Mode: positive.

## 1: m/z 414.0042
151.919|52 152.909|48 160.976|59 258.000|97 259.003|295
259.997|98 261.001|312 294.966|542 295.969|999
C20H12Cl2N3OS+; most likely C20H11Cl2N3OS as [M+H]+. No structure assigned. What was isolated is the M+2 isotope of that ion. Observed at 448 s.

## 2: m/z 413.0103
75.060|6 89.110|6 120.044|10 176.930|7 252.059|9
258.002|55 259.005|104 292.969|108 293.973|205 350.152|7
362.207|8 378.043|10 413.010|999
C20H12Cl2N3OS+; most likely C20H11Cl2N3OS as [M+H]+. No structure assigned. What was isolated is the M+1 isotope of that ion. Observed at 445 s.

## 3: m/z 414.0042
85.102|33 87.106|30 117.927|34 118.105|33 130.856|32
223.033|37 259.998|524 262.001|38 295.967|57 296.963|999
C20H12Cl2N3OS+; most likely C20H11Cl2N3OS as [M+H]+. No structure assigned. What was isolated is the M+2 isotope of that ion. Observed at 448 s.

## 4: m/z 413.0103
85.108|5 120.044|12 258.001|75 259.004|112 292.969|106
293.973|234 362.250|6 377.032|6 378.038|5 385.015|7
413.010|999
The ion is C20H12Cl2N3OS+. What was isolated is the M+1 isotope of that ion. Observed at 443 s.

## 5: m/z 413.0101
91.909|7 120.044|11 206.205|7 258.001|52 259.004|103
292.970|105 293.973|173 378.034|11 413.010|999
The ion is C20H12Cl2N3OS+. What was isolated is the M+1 isotope of that ion. Observed at 447 s.

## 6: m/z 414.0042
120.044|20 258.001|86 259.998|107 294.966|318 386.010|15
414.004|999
The ion is C20H12Cl2N3OS+. What was isolated is the M+2 isotope of that ion. Observed at 446 s.

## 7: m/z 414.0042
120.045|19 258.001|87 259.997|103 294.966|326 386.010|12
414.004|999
The ion is C20H12Cl2N3OS+. What was isolated is the M+2 isotope of that ion. Observed at 448 s.

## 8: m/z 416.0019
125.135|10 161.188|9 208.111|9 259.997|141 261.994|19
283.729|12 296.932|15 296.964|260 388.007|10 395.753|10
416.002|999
Candidate ion formulas, none certain: C19H12Cl2N3O2S+, score 0.23; C16H15ClNO6S2+, score 0.10. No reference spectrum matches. Observed at 443 s.

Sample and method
Organism: Pseudomonas
Acquired on: Q Exactive
Fraction: 21
Method: collision energy 40
Data set: Fractions Pseudomonas
Keywords: Bioactivity guided fractionation
